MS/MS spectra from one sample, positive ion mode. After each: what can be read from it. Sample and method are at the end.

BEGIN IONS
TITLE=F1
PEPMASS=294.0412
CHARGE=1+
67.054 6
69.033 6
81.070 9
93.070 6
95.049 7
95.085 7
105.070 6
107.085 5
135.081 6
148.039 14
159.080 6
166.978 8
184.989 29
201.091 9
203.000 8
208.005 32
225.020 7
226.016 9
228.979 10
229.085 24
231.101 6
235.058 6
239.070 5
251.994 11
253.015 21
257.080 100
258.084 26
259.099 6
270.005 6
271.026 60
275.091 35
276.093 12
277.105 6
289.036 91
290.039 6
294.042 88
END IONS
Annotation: Mass differences fit C3H6 to 251.994. By mass alone: 135.081 C9H11O+, 105.070 C8H9+, 95.049 C6H7O+, 93.070 C7H9+, 81.070 C6H9+, 69.033 C4H5O+, 67.054 C5H7+. Formula: undetermined. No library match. Observed at 2.9 min.

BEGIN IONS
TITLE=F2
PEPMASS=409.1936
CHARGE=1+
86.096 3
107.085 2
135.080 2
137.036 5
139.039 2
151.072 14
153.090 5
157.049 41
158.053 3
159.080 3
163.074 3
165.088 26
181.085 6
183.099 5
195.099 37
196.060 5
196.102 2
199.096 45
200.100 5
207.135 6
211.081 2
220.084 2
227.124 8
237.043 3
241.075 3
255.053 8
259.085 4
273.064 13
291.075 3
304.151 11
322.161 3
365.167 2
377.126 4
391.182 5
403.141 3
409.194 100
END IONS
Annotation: Mass differences fit H2O to 391.182. By mass alone: 157.049 C7H9O4+, 107.085 C8H11+, 86.096 C5H12N+. Tentative formulas, best first: C18H30N2NaO7+, score 0.28. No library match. Observed at 2.9 min.

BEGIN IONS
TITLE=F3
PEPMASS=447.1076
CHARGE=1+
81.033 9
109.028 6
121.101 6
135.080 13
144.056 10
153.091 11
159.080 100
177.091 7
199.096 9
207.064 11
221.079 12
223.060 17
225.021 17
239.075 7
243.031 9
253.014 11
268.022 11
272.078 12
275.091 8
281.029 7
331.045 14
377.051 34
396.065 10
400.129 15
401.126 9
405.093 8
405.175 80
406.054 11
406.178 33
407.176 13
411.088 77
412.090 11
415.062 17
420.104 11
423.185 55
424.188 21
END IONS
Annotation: By mass alone: 135.080 C9H11O+, 109.028 C6H5O2+, 81.033 C5H5O+. Formula: undetermined. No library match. Observed at 3.0 min.

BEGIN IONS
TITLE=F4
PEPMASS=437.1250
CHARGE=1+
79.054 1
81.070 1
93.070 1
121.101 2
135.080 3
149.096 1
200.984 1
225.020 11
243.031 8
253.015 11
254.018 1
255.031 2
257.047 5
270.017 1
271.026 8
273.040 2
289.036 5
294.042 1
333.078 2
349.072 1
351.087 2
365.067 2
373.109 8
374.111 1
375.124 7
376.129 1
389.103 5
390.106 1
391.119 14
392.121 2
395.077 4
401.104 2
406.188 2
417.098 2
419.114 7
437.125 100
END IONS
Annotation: Mass differences fit H2O to 419.114, C3H6 to 395.077, CH2O2 to 391.119, CH2O2 + H2O to 373.109. By mass alone: 149.096 C10H13O+, 135.080 C9H11O+, 93.070 C7H9+, 81.070 C6H9+, 79.054 C6H7+. Tentative formulas, best first: C24H22ClN2O4+, score 0.49; C23H22N2O5P+, score 0.27. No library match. Observed at 3.0 min.

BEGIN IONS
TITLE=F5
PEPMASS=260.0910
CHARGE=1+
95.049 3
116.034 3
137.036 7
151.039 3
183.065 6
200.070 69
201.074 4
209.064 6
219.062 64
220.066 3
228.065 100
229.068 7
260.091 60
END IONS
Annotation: Ion formula C14H14NO4+; adduct and structure open. This scan alone may not settle the call. Estimated probability 0.98. Observed at 3.0 min.
Assigned peaks: 260.091: C14H14NO4+ (precursor) | 228.065: C13H10NO3+ (CH4O lost) | 200.070: C12H10NO2+ (C2H4O2 lost) | 183.065: C9H11O4+ (C5H3N lost)

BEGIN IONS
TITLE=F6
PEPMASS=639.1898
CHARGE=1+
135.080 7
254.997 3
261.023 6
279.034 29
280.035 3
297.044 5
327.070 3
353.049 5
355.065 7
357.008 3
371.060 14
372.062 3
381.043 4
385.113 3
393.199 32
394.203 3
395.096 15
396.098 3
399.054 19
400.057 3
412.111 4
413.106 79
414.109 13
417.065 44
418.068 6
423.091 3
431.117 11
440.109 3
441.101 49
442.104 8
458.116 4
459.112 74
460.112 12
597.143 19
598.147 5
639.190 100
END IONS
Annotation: Mass differences fit C3H6 to 597.143. By mass alone: 135.080 C9H11O+. Formula: undetermined. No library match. Observed at 3.0 min.

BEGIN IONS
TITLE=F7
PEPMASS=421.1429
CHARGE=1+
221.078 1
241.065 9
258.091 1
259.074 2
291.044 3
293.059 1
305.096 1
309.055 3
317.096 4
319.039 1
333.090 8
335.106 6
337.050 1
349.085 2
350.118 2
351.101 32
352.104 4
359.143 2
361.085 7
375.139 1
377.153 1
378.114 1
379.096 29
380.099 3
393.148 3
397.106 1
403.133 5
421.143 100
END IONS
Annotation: Mass differences fit H2O to 403.133, C3H6 to 379.096. Tentative formulas, best first: C28H21O4+, score 0.88. If C28H21O4+: fragments: 403.133 C28H19O3+, 393.148 C27H21O3+, 379.096 C25H15O4+, 377.153 C27H21O2+, 375.139 C27H19O2+, 361.085 C25H13O3+, 359.143 C27H19O+, 351.101 C24H15O3+, 349.085 C24H13O3+, 335.106 C24H15O2+, 333.090 C24H13O2+, 317.096 C24H13O+, 259.074 C18H11O2+. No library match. Observed at 3.1 min.

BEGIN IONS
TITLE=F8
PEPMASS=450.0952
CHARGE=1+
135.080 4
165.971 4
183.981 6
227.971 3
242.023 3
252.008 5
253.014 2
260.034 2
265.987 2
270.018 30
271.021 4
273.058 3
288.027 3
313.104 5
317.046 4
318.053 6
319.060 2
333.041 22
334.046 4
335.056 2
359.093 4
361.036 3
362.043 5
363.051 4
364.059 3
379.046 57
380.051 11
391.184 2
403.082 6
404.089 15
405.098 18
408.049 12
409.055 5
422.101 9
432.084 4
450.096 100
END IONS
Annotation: Mass differences fit CO to 422.101, C3H6 to 408.049, C5H8O4 to 318.053. By mass alone: 135.080 C9H11O+. Formula: undetermined. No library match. Observed at 3.1 min.

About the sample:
Organism: Alternaria
MS platform: Q Exactive
Method: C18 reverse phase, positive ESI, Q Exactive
Extract: ethyl acetate
Material: fungal culture extract
Time: 3 weeks
Title: Chemical and Genetic Fungal Diversity
